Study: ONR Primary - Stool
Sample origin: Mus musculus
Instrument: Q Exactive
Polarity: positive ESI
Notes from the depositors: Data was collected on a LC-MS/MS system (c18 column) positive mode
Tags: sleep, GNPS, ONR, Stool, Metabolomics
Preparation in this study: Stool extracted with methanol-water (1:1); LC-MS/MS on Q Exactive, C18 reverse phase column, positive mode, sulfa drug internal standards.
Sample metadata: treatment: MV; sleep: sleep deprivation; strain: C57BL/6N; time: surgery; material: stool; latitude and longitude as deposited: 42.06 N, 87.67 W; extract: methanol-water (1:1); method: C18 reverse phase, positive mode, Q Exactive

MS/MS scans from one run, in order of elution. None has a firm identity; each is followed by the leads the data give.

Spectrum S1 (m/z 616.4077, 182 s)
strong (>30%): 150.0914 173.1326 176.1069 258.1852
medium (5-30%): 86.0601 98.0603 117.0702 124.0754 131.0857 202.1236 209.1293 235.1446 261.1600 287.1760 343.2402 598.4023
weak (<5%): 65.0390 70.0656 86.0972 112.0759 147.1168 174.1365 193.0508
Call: Fragments with one fitting formula: 173.1326 C13H17+, 150.0914 C9H12NO+, 131.0857 C10H11+, 124.0754 C7H10NO+, 117.0702 C9H9+, 98.0603 C5H8NO+, 86.0601 C4H8NO+.

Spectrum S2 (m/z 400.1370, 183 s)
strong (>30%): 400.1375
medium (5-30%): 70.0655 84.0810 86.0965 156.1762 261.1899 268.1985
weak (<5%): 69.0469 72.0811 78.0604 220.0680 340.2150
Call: Best ion formula, uncertain: C21H22NO7+. A better scan would help confirm this. Confidence 0.56.
Fragment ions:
400.1375 precursor
86.0965 C5H12N+
84.0810 C5H10N+
72.0811 C4H10N+
70.0655 C4H8N+

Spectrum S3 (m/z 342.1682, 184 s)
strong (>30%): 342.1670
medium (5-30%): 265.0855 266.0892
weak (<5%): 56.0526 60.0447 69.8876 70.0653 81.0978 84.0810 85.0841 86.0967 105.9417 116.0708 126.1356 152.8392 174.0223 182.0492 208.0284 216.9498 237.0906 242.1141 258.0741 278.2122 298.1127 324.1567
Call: Best ion formula, uncertain: C18H25NNaO4+. A better scan would help confirm this.

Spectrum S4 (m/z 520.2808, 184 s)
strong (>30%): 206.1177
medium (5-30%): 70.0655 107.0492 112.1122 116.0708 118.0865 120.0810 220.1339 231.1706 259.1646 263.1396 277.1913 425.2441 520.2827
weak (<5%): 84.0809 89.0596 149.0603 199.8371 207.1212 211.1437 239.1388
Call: Best ion formula, uncertain: C30H38N3O5+. A better scan would help confirm this. Confidence 0.84.
Fragment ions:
520.2827 precursor
425.2441 C25H33N2O4+
277.1913 C16H25N2O2+
263.1396 C14H19N2O3+
259.1646 C12H23N2O4+
231.1706 C11H23N2O3+
220.1339 C13H18NO2+
206.1177 C12H16NO2+
120.0810 C8H10N+
118.0865 C5H12NO2+
116.0708 C5H10NO2+
112.1122 C7H14N+
107.0492 C7H7O+
70.0655 C4H8N+

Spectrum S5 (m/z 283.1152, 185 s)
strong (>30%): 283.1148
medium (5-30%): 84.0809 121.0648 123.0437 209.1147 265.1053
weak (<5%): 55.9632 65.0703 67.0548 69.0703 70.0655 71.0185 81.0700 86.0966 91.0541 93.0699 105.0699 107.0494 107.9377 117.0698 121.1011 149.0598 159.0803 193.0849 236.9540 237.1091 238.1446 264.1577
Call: Mass differences fit H2O to 265.1053, CH2O2 to 237.1091, C2H2O3 to 209.1147. Fragments with one fitting formula: 121.1011 C9H13+, 121.0648 C8H9O+, 117.0698 C9H9+, 107.0494 C7H7O+, 105.0699 C8H9+, 93.0699 C7H9+, 91.0541 C7H7+, 86.0966 C5H12N+, 84.0809 C5H10N+, 81.0700 C6H9+, 70.0655 C4H8N+, 69.0703 C5H9+, 67.0548 C5H7+. Often a marker: 84.0809 (lysine or pipecolate immonium), 70.0655 (proline immonium); isomers are possible.

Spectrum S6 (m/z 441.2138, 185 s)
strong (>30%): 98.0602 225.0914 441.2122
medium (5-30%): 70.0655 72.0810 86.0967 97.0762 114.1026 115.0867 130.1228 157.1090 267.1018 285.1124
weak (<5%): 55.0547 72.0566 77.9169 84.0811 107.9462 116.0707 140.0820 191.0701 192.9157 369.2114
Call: Ion C23H29N4O5+, likely [M+H]+ of C23H28N4O5; structure open. Confidence 0.76.
Fragment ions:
441.2122 precursor
285.1124 C17H17O4+
267.1018 C17H15O3+
225.0914 C15H13O2+
191.0701 C11H11O3+
157.1090 C6H13N4O+
140.0820 C6H10N3O+
130.1228 C7H16NO+
116.0707 C5H10NO2+
115.0867 C5H11N2O+
114.1026 C5H12N3+
98.0602 C5H8NO+
97.0762 C5H9N2+
86.0967 C5H12N+
84.0811 C5H10N+
72.0810 C4H10N+
70.0655 C4H8N+
55.0547 C4H7+
Ranked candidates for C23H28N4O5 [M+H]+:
N=C(N)NCCCCNC(=O)C1c2cc(CCC(=O)O)ccc2OC1c1ccc(O)cc1 (in silico): 13%
N=C(N)NCCCCNC(=O)C1C(c2ccc(O)cc2)C(C(=O)O)C1c1ccc(O)cc1 (in silico): 3%
other: 84%

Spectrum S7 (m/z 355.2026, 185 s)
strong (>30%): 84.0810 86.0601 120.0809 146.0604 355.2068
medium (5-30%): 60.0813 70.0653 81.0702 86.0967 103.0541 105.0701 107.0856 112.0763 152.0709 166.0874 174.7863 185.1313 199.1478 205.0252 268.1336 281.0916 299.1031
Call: Candidate ion formulas, none certain: C21H27N2O3+ 0.11. Fragments with one fitting formula: 152.0709 C8H10NO2+, 120.0809 C8H10N+, 112.0763 C6H10NO+, 107.0856 C8H11+, 105.0701 C8H9+, 103.0541 C8H7+, 86.0967 C5H12N+, 86.0601 C4H8NO+, 84.0810 C5H10N+, 81.0702 C6H9+, 70.0653 C4H8N+, 60.0813 C3H10N+. Often a marker: 120.0809 (phenylalanine immonium), 84.0810 (lysine or pipecolate immonium); isomers are possible.

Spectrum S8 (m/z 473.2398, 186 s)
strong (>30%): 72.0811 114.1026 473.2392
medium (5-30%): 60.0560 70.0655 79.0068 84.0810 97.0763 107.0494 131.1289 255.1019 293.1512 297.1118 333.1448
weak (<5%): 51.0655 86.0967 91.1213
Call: Ion C24H33N4O6+, likely [M+H]+ of C24H32N4O6; structure open. A better scan would help confirm this. Confidence 0.86.
Fragment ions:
473.2392 precursor
333.1448 C17H21N2O5+
297.1118 C18H17O4+
293.1512 C18H19N3O+•
255.1019 C16H15O3+
131.1289 C5H15N4+
114.1026 C5H12N3+
107.0494 C7H7O+
97.0763 C5H9N2+
86.0967 C5H12N+
84.0810 C5H10N+
72.0811 C4H10N+
70.0655 C4H8N+

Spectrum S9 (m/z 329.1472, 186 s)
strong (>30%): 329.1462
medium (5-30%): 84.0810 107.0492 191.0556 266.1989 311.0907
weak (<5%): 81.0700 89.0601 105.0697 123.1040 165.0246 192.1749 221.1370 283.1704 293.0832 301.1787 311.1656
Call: Best ion formula, uncertain: C16H22N2NaO4+. This ion alone may not settle the call.

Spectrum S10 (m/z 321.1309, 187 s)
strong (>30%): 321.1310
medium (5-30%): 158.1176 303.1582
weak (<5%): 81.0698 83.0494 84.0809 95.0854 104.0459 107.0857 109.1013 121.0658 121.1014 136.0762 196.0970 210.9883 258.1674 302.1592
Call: Fragments with one fitting formula: 158.1176 C8H16NO2+, 136.0762 C8H10NO+, 121.1014 C9H13+, 109.1013 C8H13+, 107.0857 C8H11+, 95.0854 C7H11+, 84.0809 C5H10N+, 83.0494 C5H7O+, 81.0698 C6H9+. Often a marker: 136.0762 (tyrosine immonium), 84.0809 (lysine or pipecolate immonium); isomers are possible.

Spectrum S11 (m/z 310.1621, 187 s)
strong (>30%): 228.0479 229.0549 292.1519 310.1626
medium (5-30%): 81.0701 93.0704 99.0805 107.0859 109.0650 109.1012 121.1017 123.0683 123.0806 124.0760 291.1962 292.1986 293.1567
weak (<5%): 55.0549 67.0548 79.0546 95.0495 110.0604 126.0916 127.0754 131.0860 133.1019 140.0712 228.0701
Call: Ion C14H25NNaO5+, likely [M+Na]+ of C14H25NO5; structure open. This ion alone may not settle the call. Confidence 0.89.
Fragment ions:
310.1626 precursor
292.1519 C14H23NNaO4+
124.0760 C7H10NO+
123.0806 C8H11O+
121.1017 C9H13+
109.1012 C8H13+
109.0650 C7H9O+
107.0859 C8H11+
99.0805 C6H11O+
93.0704 C7H9+
81.0701 C6H9+

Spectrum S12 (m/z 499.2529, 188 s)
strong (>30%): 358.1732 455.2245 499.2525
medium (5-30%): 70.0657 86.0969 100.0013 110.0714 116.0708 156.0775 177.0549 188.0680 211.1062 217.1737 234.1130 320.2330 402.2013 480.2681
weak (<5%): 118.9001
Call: Ion C24H36N4NaO6+, likely [M+Na]+ of C24H36N4O6; structure open. Confidence 0.94.
Fragment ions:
499.2525 precursor
358.1732 C17H25N3NaO4+
320.2330 C18H30N3O2+
234.1130 C13H16NO3+
211.1062 C8H16N2NaO3+
188.0680 C9H11NNaO2+
177.0549 C10H9O3+
116.0708 C5H10NO2+
110.0714 C5H8N3+
86.0969 C5H12N+
70.0657 C4H8N+
Ranked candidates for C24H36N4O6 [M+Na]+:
CCC(C)C(N)C(=O)NC(C(=O)NC(Cc1ccccc1)C(=O)N1CCCC1C(=O)O)C(C)O (in silico): 10%
CCC(C)C(NC(=O)C(N)C(C)O)C(=O)NC(Cc1ccccc1)C(=O)N1CCCC1C(=O)O (in silico): 4%
other: 86%

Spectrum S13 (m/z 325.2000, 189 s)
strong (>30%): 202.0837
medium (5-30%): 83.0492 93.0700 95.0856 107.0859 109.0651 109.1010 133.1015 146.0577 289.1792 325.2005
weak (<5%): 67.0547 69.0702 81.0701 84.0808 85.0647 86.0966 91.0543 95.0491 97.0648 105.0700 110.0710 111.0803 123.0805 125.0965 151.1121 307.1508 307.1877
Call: Best ion formula, uncertain: C18H29O5+. This ion alone may not settle the call. Confidence 0.83.
Fragment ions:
325.2005 precursor
289.1792 C18H25O3+
151.1121 C10H15O+
133.1015 C10H13+
123.0805 C8H11O+
111.0803 C7H11O+
109.1010 C8H13+
109.0651 C7H9O+
107.0859 C8H11+
105.0700 C8H9+
95.0856 C7H11+
95.0491 C6H7O+
93.0700 C7H9+
91.0543 C7H7+
83.0492 C5H7O+
81.0701 C6H9+
67.0547 C5H7+

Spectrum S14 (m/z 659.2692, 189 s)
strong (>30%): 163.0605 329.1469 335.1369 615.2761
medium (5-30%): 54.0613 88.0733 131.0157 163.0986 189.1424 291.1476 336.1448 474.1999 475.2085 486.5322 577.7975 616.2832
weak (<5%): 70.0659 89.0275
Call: Best ion formula, uncertain: C33H40N4NaO9+. Confidence 0.74.
Fragment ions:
474.1999 C25H29N3NaO5+
336.1448 C17H22NO6+
335.1369 C18H20N2NaO3+
291.1476 C17H20N2NaO+
163.0986 C8H11N4+
70.0659 C4H8N+

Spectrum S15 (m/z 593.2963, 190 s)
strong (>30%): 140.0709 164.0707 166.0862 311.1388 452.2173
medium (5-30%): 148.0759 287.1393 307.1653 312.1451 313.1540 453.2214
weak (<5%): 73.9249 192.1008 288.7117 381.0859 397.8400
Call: Ion C32H41N4O7+, likely [M+H]+ of C32H40N4O7; structure open. Confidence 0.88.
Fragment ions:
452.2173 C25H30N3O5+
313.1540 C18H21N2O3+
311.1388 C18H19N2O3+
307.1653 C16H23N2O4+
287.1393 C16H19N2O3+
166.0862 C9H12NO2+
164.0707 C9H10NO2+
148.0759 C9H10NO+
140.0709 C7H10NO2+

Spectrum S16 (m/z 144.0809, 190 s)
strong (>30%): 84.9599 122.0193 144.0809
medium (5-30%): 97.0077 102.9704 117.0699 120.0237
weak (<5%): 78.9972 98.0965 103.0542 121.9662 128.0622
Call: Composition C10H10N+; not identified further. This ion alone may not settle the call.

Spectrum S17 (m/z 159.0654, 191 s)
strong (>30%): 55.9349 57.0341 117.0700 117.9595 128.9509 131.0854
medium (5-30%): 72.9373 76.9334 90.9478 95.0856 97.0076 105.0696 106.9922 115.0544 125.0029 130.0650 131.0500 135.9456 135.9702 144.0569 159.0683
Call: Best ion formula, uncertain: C7H11O4+. A better scan would help confirm this.

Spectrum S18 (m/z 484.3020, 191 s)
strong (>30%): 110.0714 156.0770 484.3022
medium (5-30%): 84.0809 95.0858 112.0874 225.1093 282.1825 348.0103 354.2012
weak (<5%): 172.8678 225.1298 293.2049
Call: Fragments with one fitting formula: 156.0770 C6H10N3O2+, 110.0714 C5H8N3+, 95.0858 C7H11+, 84.0809 C5H10N+. Often a marker: 110.0714 (histidine immonium); isomers are possible.

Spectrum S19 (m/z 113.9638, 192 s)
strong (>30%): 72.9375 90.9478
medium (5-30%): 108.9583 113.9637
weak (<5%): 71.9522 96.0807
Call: Reads as iron adduct ion (FeC2H4NO+). Confidence 0.97.
